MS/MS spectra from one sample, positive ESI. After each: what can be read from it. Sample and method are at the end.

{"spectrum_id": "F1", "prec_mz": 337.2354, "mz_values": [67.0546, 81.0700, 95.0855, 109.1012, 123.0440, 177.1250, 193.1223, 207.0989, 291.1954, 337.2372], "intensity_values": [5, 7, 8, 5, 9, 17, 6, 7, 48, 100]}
Ion formula probably C20H33O4+. (p = 0.80). It comes off at 6.8 min.
Peak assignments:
337.2372 C20H33O4+ precursor
291.1954 C18H27O3+ (loss of C2H6O)
193.1223 C12H17O2+ (loss of C8H16O2)
123.0440 C7H7O2+
109.1012 C8H13+
95.0855 C7H11+
81.0700 C6H9+
67.0546 C5H7+

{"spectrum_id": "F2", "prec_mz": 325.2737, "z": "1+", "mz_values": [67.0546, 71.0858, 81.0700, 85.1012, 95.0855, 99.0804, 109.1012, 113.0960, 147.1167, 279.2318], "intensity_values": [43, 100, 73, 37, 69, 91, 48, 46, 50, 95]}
C20H37O3+; most likely C20H36O3 as [M+H]+. No structure assigned. (p = 0.84). It comes off at 6.8 min.
Peak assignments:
279.2318 C18H31O2+ (loss of C2H6O)
147.1167 C11H15+ (loss of C9H22O3)
113.0960 C7H13O+
109.1012 C8H13+
99.0804 C6H11O+
95.0855 C7H11+
85.1012 C6H13+
81.0700 C6H9+
71.0858 C5H11+
67.0546 C5H7+

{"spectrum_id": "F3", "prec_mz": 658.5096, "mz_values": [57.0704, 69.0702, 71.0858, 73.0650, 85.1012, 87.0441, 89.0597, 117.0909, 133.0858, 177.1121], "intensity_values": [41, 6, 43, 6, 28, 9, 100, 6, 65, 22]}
[M+NH4]+ of C33H68O11; a weak lead is C13-Alcohol-10-ethoxylate, CCCCCCCCCCCCCOCCOCCOCCOCCOCCOCCOCCOCCOCCOCCO or something close to it. Likely class: Organooxygen compounds. (p = 0.53). It comes off at 6.9 min.
Peak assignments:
177.1121 C8H17O4+
133.0858 C6H13O3+
117.0909 C6H13O2+
89.0597 C4H9O2+
87.0441 C4H7O2+
85.1012 C6H13+
73.0650 C4H9O+
71.0858 C5H11+
69.0702 C5H9+
57.0704 C4H9+
Ranked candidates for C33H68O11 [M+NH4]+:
C13-Alcohol-10-ethoxylate, CCCCCCCCCCCCCOCCOCCOCCOCCOCCOCCOCCOCCOCCOCCO (0.38)
CC(C)CCCCCCCCCCOCCOCCOCCOCCOCCOCCOCCOCCOCCOCCO (0.04)
not listed (0.58)

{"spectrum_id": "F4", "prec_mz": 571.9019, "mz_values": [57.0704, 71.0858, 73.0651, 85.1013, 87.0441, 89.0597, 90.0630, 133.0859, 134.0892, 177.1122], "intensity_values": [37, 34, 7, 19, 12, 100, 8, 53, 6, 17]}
Low-mass fragments fit 133.0859 C6H13O3+, 89.0597 C4H9O2+, 87.0441 C4H7O2+, 85.1013 C6H13+, 73.0651 C4H9O+, 71.0858 C5H11+, 57.0704 C4H9+. It comes off at 6.9 min.

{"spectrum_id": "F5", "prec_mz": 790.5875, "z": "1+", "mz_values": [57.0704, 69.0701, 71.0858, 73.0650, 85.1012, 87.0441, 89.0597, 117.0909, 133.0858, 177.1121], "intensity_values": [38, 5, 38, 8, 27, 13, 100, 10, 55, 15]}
C39H84NO14+; most likely C39H80O14 as [M+NH4]+. No structure assigned. (p = 0.90). It comes off at 7.0 min.
Peak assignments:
177.1121 C8H17O4+
133.0858 C6H13O3+
117.0909 C6H13O2+
89.0597 C4H9O2+
87.0441 C4H7O2+
85.1012 C6H13+
73.0650 C4H9O+
71.0858 C5H11+
69.0701 C5H9+
57.0704 C4H9+
Ranked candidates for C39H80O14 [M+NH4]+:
CCCCCCCCCCCCCOCCOCCOCCOCCOCCOCCOCCOCCOCCOCCOCCOCCOCCO (0.26)
CC(C)CCCCCCCCCCOCCOCCOCCOCCOCCOCCOCCOCCOCCOCCOCCOCCOCCO (0.05)
not listed (0.69)

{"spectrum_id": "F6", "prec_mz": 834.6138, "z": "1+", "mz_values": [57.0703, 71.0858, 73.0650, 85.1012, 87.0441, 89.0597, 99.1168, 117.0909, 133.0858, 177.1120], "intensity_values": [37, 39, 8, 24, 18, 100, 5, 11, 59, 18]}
C41H88NO15+; most likely C41H84O15 as [M+NH4]+. No structure assigned. Likely class: Organooxygen compounds. (p = 0.83). It comes off at 7.0 min.
Peak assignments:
177.1120 C8H17O4+
133.0858 C6H13O3+
117.0909 C6H13O2+
99.1168 C7H15+
89.0597 C4H9O2+
87.0441 C4H7O2+
85.1012 C6H13+
73.0650 C4H9O+
71.0858 C5H11+
57.0703 C4H9+
Ranked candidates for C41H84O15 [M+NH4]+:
CCCCCCCCCCCCCOCCOCCOCCOCCOCCOCCOCCOCCOCCOCCOCCOCCOCCOCCO (0.28)
CC(C)CCCCCCCCCCOCCOCCOCCOCCOCCOCCOCCOCCOCCOCCOCCOCCOCCOCCO (0.06)
not listed (0.66)

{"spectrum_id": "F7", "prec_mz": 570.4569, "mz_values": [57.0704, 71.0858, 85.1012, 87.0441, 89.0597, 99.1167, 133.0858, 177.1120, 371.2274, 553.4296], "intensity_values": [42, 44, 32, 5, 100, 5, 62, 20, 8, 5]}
[M+NH4]+ of C29H60O9; a weak lead is CCCCCCCCCCCCCOCCOCCOCCOCCOCCOCCOCCOCCO or something close to it. Likely class: Organooxygen compounds. (p = 0.52). It comes off at 7.0 min.
Peak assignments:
553.4296 C29H61O9+ (loss of NH3)
371.2274 C16H35O9+ (loss of C13H29N)
177.1120 C8H17O4+
133.0858 C6H13O3+
99.1167 C7H15+
89.0597 C4H9O2+
87.0441 C4H7O2+
85.1012 C6H13+
71.0858 C5H11+
57.0704 C4H9+
Ranked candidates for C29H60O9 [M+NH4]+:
CCCCCCCCCCCCCOCCOCCOCCOCCOCCOCCOCCOCCO (0.41)
CC(C)CCCCCCCCCCOCCOCCOCCOCCOCCOCCOCCOCCO (0.10)
not listed (0.49)

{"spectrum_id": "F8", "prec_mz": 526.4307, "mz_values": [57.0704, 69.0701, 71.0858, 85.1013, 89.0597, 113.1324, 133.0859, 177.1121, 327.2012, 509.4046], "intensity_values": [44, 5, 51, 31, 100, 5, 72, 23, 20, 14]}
[M+NH4]+ of C27H56O8; a weak lead is CCCCCCCCCCCCCOCCOCCOCCOCCOCCOCCOCCO or something close to it. (p = 0.69). It comes off at 7.0 min.
Peak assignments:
509.4046 C27H57O8+ (loss of NH3)
327.2012 C14H31O8+ (loss of C13H29N)
113.1324 C8H17+
85.1013 C6H13+
71.0858 C5H11+
69.0701 C5H9+
57.0704 C4H9+
Ranked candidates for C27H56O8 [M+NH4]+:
CCCCCCCCCCCCCOCCOCCOCCOCCOCCOCCOCCO (0.69)
CC(C)CCCCCCCCCCOCCOCCOCCOCCOCCOCCOCCO (0.04)
not listed (0.27)

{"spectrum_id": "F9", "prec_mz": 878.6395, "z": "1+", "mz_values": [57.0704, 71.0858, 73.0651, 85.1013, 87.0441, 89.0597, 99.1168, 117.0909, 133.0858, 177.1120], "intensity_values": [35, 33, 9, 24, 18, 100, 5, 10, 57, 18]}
[M+NH4]+ of C43H88O16; a weak lead is CCCCCCCCCCCCCOCCOCCOCCOCCOCCOCCOCCOCCOCCOCCOCCOCCOCCOCCOCCO or something close to it. (p = 0.51). It comes off at 7.0 min.
Peak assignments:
177.1120 C8H17O4+
133.0858 C6H13O3+
117.0909 C6H13O2+
99.1168 C7H15+
89.0597 C4H9O2+
87.0441 C4H7O2+
85.1013 C6H13+
73.0651 C4H9O+
71.0858 C5H11+
57.0704 C4H9+
Ranked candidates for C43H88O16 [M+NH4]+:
CCCCCCCCCCCCCOCCOCCOCCOCCOCCOCCOCCOCCOCCOCCOCCOCCOCCOCCOCCO (0.28)
CC(C)CCCCCCCCCCOCCOCCOCCOCCOCCOCCOCCOCCOCCOCCOCCOCCOCCOCCOCCO (0.07)
not listed (0.65)

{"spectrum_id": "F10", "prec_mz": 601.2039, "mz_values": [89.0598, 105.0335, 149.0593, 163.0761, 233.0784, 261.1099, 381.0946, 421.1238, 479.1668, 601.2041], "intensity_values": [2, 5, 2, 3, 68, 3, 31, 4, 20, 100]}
C32H34NaO10+; most likely C32H34O10 as [M+Na]+. No structure assigned. This ion alone may not settle the call. (p = 0.81). It comes off at 7.0 min.
Peak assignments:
601.2041 C32H34NaO10+ precursor
479.1668 C25H28NaO8+ (loss of C7H6O2)
381.0946 C19H18NaO7+
261.1099 C13H18NaO4+
233.0784 C11H14NaO4+
163.0761 C10H11O2+
105.0335 C7H5O+

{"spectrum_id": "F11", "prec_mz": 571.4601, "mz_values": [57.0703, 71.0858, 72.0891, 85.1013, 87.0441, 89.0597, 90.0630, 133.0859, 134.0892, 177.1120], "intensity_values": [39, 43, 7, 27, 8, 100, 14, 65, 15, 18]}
[M+NH4]+ of C29H60O9; a weak lead is CCCCCCCCCCCCCOCCOCCOCCOCCOCCOCCOCCOCCO or something close to it. The selected precursor is its M+1 isotope peak. (p = 0.52). It comes off at 7.0 min.

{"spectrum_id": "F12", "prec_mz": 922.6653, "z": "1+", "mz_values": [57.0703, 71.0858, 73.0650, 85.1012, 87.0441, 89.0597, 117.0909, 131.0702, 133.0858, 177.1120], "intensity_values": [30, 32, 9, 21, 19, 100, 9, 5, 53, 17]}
[M+NH4]+ of C45H92O17; a weak lead is CCCCCCCCCCCCCOCCOCCOCCOCCOCCOCCOCCOCCOCCOCCOCCOCCOCCOCCOCCOCCO or something close to it. (p = 0.51). It comes off at 7.0 min.
Peak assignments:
177.1120 C8H17O4+
133.0858 C6H13O3+
131.0702 C6H11O3+
117.0909 C6H13O2+
89.0597 C4H9O2+
87.0441 C4H7O2+
85.1012 C6H13+
73.0650 C4H9O+
71.0858 C5H11+
57.0703 C4H9+
Ranked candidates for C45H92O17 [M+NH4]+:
CCCCCCCCCCCCCOCCOCCOCCOCCOCCOCCOCCOCCOCCOCCOCCOCCOCCOCCOCCOCCO (0.33)
CC(C)CCCCCCCCCCOCCOCCOCCOCCOCCOCCOCCOCCOCCOCCOCCOCCOCCOCCOCCOCCO (0.09)
not listed (0.58)

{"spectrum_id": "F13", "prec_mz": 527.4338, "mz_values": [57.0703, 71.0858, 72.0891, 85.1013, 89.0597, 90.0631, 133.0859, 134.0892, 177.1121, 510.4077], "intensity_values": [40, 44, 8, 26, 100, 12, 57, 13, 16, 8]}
Ion formula probably C27H60NO8+. The selected precursor is its M+1 isotope peak. (p = 0.70). It comes off at 7.0 min.

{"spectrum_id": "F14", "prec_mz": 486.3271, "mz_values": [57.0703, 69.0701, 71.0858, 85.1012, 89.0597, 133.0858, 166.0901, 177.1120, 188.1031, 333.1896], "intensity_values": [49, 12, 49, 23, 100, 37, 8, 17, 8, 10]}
Tentatively the lipid LPG O-17:0 (C23H49O8P, [M+H]+). The selected precursor is its M+1 isotope peak. (p = 0.67). It comes off at 7.0 min.

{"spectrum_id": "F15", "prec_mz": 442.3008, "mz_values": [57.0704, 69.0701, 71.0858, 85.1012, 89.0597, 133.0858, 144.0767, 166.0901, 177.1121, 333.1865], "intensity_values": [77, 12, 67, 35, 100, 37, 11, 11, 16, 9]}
Tentative formulas, best first: C20H44NO9+, score 0.67. The first would be C20H40O9 as [M+NH4]+. Assuming C20H44NO9+: main product ions: 177.1121 C8H17O4+, 133.0858 C6H13O3+, 89.0597 C4H9O2+, 85.1012 C6H13+, 71.0858 C5H11+, 69.0701 C5H9+, 57.0704 C4H9+. It comes off at 7.0 min.

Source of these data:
Source given for the study: environmental samples
MS platform: Q Exactive
Preparation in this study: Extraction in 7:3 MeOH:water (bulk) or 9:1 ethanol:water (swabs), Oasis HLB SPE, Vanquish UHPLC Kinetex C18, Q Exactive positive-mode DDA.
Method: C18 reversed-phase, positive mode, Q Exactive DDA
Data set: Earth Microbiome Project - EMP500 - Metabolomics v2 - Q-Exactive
